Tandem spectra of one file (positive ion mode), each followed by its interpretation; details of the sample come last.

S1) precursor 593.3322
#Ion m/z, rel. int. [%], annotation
164.0707, 4, 
211.1243, 6, 
212.1309, 2, 
225.1394, 3, 
271.1447, 2, 
283.1458, 2, 
285.1622, 7, 
343.1660, 100, C19H23N2O4+
344.1718, 52, C19H24N2O4+•
345.1779, 18, 
346.1848, 2, 
466.2344, 4, C26H32N3O5+
467.2404, 3, 
468.2493, 7, C26H34N3O5+
469.2561, 8, 
470.2649, 10, C26H36N3O5+
591.3179, 62, 
593.3329, 80, C33H45N4O6+ precursor
C33H45N4O6+; most likely C33H44N4O6 as [M+H]+. No structure assigned. Likely class: Tetrapyrroles and derivatives. Elutes at 3.9 min.
Structure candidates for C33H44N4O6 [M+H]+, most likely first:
CCC1=C(C)C(=O)NC1CC1=NC(=Cc2[nH]c(CC3NC(=O)C(CC)C3C)c(C)c2CCC(=O)O)C(CCC(=O)O)=C1C (in silico): 0.12
CCC=C(C)C(Cc1[nH]c(C=C2N=C(CC3NC(=O)C(C)=C3CC)C(C)=C2CCC(=O)O)c(CCC(=O)O)c1C)NC=O: 0.04
not listed: 0.84

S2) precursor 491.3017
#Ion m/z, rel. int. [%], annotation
80.0556, 12, 
87.0447, 13, C4H7O2+
89.0593, 95, 
102.0674, 30, 
124.0810, 41, 
133.0862, 100, 
134.0877, 9, 
144.0795, 7, 
146.0931, 7, 
155.0984, 50, 
168.1092, 19, 
177.1122, 71, 
199.1263, 15, 
221.1393, 16, 
232.1319, 9, 
265.1618, 8, 
396.3288, 31, 
414.3345, 32, 
Ion formula probably C28H43O7+. A better scan would help confirm this. Elutes at 3.9 min.

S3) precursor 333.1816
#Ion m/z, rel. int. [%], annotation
166.0863, 5, C9H12NO2+
174.0961, 6, 
183.0829, 4, 
196.0983, 8, 
227.1181, 15, C14H15N2O+
228.1337, 6, 
241.1335, 6, C15H17N2O+ loss of C3H8O3
243.1497, 9, C15H19N2O+ loss of C3H6O3
245.1282, 30, C14H17N2O2+ loss of C4H8O2
255.1530, 5, 
257.1653, 59, C16H21N2O+ loss of C2H4O3
259.1453, 6, 
287.1371, 6, 
301.1587, 19, 
301.2312, 4, 
302.1566, 20, 
331.2238, 5, 
333.1827, 100, C18H25N2O4+ precursor
C18H25N2O4+; most likely C18H24N2O4 as [M+H]+. No structure assigned. Elutes at 3.9 min.

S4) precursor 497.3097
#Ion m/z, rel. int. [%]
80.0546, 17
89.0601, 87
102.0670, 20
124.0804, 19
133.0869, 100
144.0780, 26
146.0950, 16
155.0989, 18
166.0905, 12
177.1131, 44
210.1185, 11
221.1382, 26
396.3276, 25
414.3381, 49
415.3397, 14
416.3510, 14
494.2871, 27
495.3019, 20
Ion formula probably C27H45O8+. A better scan would help confirm this. Elutes at 3.9 min.

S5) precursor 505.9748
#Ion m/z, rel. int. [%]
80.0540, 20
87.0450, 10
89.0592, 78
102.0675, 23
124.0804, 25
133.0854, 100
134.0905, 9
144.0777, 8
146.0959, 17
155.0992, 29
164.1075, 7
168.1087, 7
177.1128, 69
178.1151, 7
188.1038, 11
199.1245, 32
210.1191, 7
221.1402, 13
By mass alone: 164.1075 C10H14NO+, 146.0959 C10H12N+, 89.0592 C4H9O2+. Possible markers: 89.0592 (polyethylene glycol unit). Elutes at 4.0 min.

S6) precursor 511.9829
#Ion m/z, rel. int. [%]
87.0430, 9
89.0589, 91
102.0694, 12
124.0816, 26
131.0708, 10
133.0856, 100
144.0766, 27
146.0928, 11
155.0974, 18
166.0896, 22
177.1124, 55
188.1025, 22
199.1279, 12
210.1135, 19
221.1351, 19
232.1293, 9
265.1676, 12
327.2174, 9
By mass alone: 144.0766 C5H10N3O2+, 133.0856 C6H13O3+, 131.0708 C6H11O3+. Possible markers: 133.0856 (polyethylene glycol unit). Elutes at 4.0 min.

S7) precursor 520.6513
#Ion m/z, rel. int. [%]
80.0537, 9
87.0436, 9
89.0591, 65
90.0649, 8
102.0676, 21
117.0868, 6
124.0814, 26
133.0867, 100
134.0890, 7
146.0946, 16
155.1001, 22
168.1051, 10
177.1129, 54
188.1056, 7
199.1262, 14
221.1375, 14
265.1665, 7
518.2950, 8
By mass alone: 89.0591 C4H9O2+, 87.0436 C4H7O2+. Possible markers: 89.0591 (polyethylene glycol unit). Elutes at 4.0 min.

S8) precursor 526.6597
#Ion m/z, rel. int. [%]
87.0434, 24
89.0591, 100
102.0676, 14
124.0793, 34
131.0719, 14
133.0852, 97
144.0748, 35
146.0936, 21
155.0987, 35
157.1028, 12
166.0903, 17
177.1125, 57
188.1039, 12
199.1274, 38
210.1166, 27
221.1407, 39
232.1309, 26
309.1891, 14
By mass alone: 89.0591 C4H9O2+, 87.0434 C4H7O2+. Possible markers: 89.0591 (polyethylene glycol unit). Elutes at 4.0 min.

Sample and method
Species: Homo sapiens
Instrument: maXis
Study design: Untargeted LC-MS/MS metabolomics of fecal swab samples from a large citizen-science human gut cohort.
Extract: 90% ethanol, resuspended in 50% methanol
Clinical group: unhealthy (not otherwise specified)
Material: feces
Dataset: AmericanGut3K dataset
Repository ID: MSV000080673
